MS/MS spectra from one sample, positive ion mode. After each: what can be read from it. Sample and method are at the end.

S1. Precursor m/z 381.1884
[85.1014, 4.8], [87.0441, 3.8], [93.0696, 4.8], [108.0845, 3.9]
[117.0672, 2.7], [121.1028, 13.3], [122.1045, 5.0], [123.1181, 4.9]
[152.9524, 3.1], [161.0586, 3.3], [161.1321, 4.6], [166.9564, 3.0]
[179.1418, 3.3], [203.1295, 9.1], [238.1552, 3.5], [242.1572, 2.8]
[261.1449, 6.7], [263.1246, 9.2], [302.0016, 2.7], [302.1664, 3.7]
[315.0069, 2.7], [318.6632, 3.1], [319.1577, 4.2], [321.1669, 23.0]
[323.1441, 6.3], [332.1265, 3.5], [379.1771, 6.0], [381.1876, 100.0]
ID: Tentative composition C18H30NaO7+. RT 4.8 min.

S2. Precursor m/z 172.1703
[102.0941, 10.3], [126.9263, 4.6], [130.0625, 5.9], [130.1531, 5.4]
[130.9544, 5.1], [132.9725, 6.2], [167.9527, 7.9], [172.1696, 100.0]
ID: Tentative composition C10H22NO+. A better scan would help confirm this. RT 4.8 min.

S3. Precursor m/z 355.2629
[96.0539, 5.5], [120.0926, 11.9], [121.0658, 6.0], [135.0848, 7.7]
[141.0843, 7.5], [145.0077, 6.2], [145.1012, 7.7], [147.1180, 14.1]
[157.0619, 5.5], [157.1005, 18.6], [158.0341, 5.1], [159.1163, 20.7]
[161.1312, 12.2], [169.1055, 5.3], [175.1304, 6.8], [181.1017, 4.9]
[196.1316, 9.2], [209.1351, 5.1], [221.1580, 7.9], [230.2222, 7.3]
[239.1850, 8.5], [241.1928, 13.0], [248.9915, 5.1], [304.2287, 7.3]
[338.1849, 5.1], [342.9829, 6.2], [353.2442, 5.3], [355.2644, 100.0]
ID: Tentative composition C24H35O2+. RT 4.8 min.

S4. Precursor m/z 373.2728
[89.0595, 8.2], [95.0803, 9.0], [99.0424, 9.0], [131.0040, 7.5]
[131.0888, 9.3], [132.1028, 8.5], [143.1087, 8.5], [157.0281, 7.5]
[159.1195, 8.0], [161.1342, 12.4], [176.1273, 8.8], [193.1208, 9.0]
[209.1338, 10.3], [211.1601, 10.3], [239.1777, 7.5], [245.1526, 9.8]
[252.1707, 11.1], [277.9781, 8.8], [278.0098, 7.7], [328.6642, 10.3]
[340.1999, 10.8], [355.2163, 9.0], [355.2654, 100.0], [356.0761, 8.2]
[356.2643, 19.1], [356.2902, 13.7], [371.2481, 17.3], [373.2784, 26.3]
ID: Tentative composition C24H37O3+. RT 4.8 min.

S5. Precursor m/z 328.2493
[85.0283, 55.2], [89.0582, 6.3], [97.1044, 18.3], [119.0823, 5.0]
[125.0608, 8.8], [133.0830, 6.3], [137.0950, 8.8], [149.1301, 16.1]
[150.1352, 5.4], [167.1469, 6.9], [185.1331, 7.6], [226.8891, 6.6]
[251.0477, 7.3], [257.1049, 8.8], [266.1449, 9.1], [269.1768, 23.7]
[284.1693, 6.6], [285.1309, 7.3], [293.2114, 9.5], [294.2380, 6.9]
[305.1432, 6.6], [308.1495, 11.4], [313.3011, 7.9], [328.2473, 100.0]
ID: Tentative composition C18H34NO4+. RT 4.8 min.

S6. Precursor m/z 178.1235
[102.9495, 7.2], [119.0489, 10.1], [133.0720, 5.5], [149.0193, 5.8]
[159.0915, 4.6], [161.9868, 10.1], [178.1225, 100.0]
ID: The ion is C11H16NO+. A better scan would help confirm this. RT 4.9 min.

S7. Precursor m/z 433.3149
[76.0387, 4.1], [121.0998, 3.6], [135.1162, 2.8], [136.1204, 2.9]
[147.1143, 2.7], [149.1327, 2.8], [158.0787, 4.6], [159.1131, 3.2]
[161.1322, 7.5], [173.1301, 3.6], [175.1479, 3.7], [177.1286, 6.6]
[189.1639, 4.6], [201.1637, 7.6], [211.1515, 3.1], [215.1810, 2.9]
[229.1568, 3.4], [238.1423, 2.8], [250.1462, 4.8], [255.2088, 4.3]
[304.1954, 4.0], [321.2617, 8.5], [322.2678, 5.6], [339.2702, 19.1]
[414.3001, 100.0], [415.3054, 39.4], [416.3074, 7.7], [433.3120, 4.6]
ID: Tentative composition C23H45O7+. May be an in-source fragment. RT 4.9 min.

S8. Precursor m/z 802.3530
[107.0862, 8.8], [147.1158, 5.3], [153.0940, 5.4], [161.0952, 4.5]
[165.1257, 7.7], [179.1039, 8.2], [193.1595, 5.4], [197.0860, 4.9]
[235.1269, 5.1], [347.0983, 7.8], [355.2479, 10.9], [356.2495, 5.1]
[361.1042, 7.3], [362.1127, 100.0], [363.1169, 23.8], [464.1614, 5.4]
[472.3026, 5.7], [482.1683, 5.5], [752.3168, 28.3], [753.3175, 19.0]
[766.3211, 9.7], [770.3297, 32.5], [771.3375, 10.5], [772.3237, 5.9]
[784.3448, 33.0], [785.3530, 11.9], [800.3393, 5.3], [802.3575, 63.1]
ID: Likely formula C43H51N3O12 ([M+H]+, ion C43H52N3O12+). Likely class: Macrolactams. Estimated probability 0.95. RT 4.9 min.
Possible structures for C43H51N3O12 [M+H]+ (probability): COC1C=COC2(C)Oc3c(C)c(O)c4c(O)c(c5c(nc6cc(C)ccn65)c4c3C2=O)NC(=O)C(CO)=CC=CC(C)C(O)C(C)C(O)C(C)C(OC(C)=O)C1C 0.07; COC1C=COC2(C)Oc3c(C)c(O)c4c(O)c(c5c(nc6cc(C)ccn65)c4c3C2=O)NC(=O)C(C)=CC=CC(CO)C(O)C(C)C(O)C(C)C(OC(C)=O)C1C 0.06; COC1C=COC2(C)Oc3c(C)c(O)c4c(O)c(c5c(nc6cc(C)ccn65)c4c3C2=O)NC(=O)C(C)=CC=CC(C)(O)C(O)C(C)C(O)C(C)C(OC(C)=O)C1C (in silico) 0.03; none of these 0.84
Fragment ions: 802.3575 C43H52N3O12+ precursor; 785.3530 C43H51N3O11+•; 784.3448 C43H50N3O11+ (H2O lost); 771.3375 C42H49N3O11+•; 770.3297 C42H48N3O11+ (CH4O lost); 752.3168 C42H46N3O10+ (CH6O2 lost); 482.1683 C28H24N3O5+; 464.1614 C28H22N3O4+; 362.1127 C20H16N3O4+; 355.2479 C20H35O5+; 347.0983 C14H19O10+; 193.1595 C13H21O+; 161.0952 C11H13O+; 147.1158 C11H15+; 107.0862 C8H11+

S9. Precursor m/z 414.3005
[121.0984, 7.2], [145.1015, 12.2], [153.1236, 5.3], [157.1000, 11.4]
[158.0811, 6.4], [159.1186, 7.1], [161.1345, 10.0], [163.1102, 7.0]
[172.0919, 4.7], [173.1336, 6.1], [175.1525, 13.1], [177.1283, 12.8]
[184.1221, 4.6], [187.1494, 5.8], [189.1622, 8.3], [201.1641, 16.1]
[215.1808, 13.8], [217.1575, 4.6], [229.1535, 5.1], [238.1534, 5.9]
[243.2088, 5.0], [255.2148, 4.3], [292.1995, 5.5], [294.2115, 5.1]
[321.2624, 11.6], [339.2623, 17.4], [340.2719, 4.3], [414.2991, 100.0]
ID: The ion is C26H40NO3+. May be an in-source fragment. RT 4.9 min.

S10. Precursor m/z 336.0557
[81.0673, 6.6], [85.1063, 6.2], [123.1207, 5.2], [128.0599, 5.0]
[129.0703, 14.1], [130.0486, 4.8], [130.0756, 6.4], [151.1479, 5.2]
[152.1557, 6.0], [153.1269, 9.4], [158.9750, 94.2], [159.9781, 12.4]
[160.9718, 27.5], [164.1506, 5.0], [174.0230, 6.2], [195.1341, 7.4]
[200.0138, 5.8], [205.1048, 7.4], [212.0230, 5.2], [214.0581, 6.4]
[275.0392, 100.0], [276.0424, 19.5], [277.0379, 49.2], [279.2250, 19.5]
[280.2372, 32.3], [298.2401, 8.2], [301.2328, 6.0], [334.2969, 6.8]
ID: Tentative composition C17H16Cl2NO2+. Estimated probability 0.57. RT 4.9 min.
Fragment ions: 275.0392 C16H13Cl2+ (CH3NO2 lost); 158.9750 C7H5Cl2+ (C10H11NO2 lost); 129.0703 C10H9+

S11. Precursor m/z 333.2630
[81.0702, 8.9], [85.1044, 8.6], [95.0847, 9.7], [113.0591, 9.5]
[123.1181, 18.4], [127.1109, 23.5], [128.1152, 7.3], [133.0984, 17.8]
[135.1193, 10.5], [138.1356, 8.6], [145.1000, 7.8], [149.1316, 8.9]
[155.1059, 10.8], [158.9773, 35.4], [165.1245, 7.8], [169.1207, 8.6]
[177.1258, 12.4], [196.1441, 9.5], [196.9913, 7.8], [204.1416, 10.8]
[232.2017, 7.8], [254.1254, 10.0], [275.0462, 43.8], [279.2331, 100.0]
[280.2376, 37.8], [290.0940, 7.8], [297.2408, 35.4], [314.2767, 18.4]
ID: Likely formula C18H36O5 ([M+H]+, ion C18H37O5+). RT 4.9 min.

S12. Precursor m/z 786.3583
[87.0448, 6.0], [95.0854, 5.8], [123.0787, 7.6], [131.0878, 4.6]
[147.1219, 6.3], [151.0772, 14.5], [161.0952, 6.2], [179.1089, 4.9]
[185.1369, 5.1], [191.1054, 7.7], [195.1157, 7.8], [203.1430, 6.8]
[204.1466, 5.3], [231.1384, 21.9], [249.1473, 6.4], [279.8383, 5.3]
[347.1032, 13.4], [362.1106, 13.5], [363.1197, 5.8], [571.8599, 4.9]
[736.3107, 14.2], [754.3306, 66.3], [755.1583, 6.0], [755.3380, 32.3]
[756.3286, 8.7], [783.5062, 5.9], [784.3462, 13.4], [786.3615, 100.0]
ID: Likely Rifaximin, COC1C=COC2(C)Oc3c(C)c(O)c4c(O)c(c5c(nc6cc(C)ccn65)c4c3C2=O)NC(=O)C(C)=CC=CC(C)C(O)C(C)C(O)C(C)C(OC(C)=O)C1C (C43H51N3O11, [M+H]+). Estimated probability 0.70. RT 5.0 min.
Possible structures for C43H51N3O11 [M+H]+ (probability): Rifaximin, COC1C=COC2(C)Oc3c(C)c(O)c4c(O)c(c5c(nc6cc(C)ccn65)c4c3C2=O)NC(=O)C(C)=CC=CC(C)C(O)C(C)C(O)C(C)C(OC(C)=O)C1C 0.70; COC1C=COC2(C)Oc3c(C)c(O)c4c(c3C2=O)C(N)=C(Nc2ccccc2)C(=NC(=O)C(C)=CC=CC(C)C(O)C(C)C(O)C(C)C(OC(C)=O)C1C)C4=O 0.12; CCc1ccn2c(c1)nc1c3c4c5cc(O)c3c(O)c(c12)NC(=O)C(C)=CC=CC(C)C(O)C(C)C(O)C(C)C(OC(C)=O)C(C)C(OC)C=COC(C)(O5)C4=O 0.03; COC(=O)C1C(C)C(OC)C=COC2(C)Oc3c(C)c(O)c4c(O)c(c5c(nc6cc(C)ccn65)c4c3C2=O)NC(=O)C(C)=CC=CC(C)C(O)C(C)C(O)C1C 0.03; none of these 0.12
Fragment ions: 786.3615 C43H52N3O11+ precursor; 756.3286 C42H48N2O11+•; 755.3380 C42H49N3O10+•; 754.3306 C42H48N3O10+ (CH4O lost); 347.1032 C20H15N2O4+; 249.1473 C15H21O3+; 231.1384 C15H19O2+; 203.1430 C14H19O+; 195.1157 C15H15+; 191.1054 C12H15O2+; 161.0952 C11H13O+; 123.0787 C6H9N3+•; 95.0854 C7H11+; 87.0448 C4H7O2+

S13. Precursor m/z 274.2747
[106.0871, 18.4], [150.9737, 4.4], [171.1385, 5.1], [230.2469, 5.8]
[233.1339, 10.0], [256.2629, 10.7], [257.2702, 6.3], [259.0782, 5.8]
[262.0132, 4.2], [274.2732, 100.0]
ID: Tentative composition C16H36NO2+. RT 5.0 min.

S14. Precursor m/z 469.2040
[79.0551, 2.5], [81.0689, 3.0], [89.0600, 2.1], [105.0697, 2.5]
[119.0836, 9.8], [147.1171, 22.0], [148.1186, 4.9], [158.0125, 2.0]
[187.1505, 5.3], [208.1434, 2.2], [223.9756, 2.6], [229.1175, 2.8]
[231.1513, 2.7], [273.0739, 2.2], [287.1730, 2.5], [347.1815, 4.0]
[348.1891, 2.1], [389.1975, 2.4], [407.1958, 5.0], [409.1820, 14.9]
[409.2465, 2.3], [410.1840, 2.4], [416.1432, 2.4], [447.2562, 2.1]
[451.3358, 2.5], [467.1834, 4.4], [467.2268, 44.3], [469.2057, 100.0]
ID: Tentative composition C21H34NaO10+. RT 5.0 min.

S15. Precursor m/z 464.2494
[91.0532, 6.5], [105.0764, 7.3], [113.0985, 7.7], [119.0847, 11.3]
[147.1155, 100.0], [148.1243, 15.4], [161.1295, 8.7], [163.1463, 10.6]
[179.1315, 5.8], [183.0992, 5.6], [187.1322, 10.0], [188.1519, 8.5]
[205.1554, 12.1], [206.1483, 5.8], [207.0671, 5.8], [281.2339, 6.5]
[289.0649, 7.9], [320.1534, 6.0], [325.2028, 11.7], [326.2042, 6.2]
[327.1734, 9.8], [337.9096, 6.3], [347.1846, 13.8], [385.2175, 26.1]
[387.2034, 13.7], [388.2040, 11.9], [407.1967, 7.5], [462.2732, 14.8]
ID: Tentative composition C21H38NO10+. A better scan would help confirm this. RT 5.0 min.

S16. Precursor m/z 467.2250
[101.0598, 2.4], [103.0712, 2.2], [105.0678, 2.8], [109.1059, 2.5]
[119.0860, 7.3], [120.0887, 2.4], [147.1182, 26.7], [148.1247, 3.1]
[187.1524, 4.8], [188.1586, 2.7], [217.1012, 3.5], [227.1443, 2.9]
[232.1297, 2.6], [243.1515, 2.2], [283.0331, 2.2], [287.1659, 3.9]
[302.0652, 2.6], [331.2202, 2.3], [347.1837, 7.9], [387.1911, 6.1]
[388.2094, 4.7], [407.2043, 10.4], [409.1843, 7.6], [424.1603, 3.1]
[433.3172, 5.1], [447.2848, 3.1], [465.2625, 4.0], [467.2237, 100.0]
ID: Tentative composition C22H36NaO9+. A better scan would help confirm this. RT 5.0 min.

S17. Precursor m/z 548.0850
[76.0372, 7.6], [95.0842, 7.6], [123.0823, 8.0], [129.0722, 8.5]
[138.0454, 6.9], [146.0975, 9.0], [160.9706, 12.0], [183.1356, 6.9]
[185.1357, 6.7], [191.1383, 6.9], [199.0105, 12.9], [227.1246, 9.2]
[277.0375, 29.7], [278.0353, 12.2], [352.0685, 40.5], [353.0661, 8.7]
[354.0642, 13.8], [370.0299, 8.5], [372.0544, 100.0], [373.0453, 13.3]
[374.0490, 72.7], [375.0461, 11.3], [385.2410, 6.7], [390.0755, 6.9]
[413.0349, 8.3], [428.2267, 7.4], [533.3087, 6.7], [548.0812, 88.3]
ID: Tentatively Sertraline carbamoyl glucuronide, CN(C(=O)OC1OC(C(=O)O)C(O)C(O)C1O)C1CCC(c2ccc(Cl)c(Cl)c2)c2ccccc21 or a related isomer (C24H25Cl2NO8, [M+Na]+). Likely class: Organooxygen compounds. This ion alone may not settle the call. Estimated probability 0.55. RT 5.0 min.
Fragment ions: 548.0812 C24H25Cl2NNaO8+ precursor; 413.0349 C22H15Cl2O4+ (C2H10NNaO4 lost); 374.0490 C23H14Cl2N+ (CH11NaO8 lost); 227.1246 C10H20NaO4+; 199.0105 C7H5NO6+•; 160.9706 C4HO7+

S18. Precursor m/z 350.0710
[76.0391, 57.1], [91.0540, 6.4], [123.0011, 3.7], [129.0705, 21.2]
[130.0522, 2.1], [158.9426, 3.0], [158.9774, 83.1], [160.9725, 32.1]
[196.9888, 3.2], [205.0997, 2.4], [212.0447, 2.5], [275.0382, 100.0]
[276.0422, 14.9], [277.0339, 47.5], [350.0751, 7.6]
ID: Precursor loses C2H5NO2 to 275.0382. Low-mass fragments fit 129.0705 C10H9+, 91.0540 C7H7+, 76.0391 C2H6NO2+. RT 5.0 min.

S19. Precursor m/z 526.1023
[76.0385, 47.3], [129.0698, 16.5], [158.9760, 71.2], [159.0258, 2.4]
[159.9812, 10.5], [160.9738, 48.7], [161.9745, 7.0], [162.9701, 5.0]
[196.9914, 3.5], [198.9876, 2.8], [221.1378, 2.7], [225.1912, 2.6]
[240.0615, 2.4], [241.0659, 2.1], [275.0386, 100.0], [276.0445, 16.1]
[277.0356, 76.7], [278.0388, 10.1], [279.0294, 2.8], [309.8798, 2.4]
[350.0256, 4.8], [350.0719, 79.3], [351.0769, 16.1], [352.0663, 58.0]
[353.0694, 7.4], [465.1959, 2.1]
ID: Tentatively Sertraline carbamoyl glucuronide, CN(C(=O)OC1OC(C(=O)O)C(O)C(O)C1O)C1CCC(c2ccc(Cl)c(Cl)c2)c2ccccc21 or a related isomer (C24H25Cl2NO8, [M+H]+). Likely class: Organooxygen compounds. Estimated probability 0.59. RT 5.0 min.
Possible structures for C24H25Cl2NO8 [M+H]+ (probability): Sertraline carbamoyl glucuronide, CN(C(=O)OC1OC(C(=O)O)C(O)C(O)C1O)C1CCC(c2ccc(Cl)c(Cl)c2)c2ccccc21 0.59; none of these 0.41
Fragment ions: 352.0663 C21H16Cl2N+ (C3H10O8 lost); 350.0719 C18H18Cl2NO2+ (C6H8O6 lost); 275.0386 C16H13Cl2+; 162.9701 C6H5Cl2O+; 158.9760 C7H5Cl2+; 129.0698 C10H9+; 76.0385 C2H6NO2+

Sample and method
Organism or sample type: Homo sapiens
Acquired on: maXis impact HD
Study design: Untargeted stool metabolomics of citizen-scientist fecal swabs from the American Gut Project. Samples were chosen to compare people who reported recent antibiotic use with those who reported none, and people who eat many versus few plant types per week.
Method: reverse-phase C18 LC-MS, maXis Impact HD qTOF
Extract: 90% ethanol-water
Material: stool (fecal swab)
Study: American Gut Phase 1 - Metabolomics
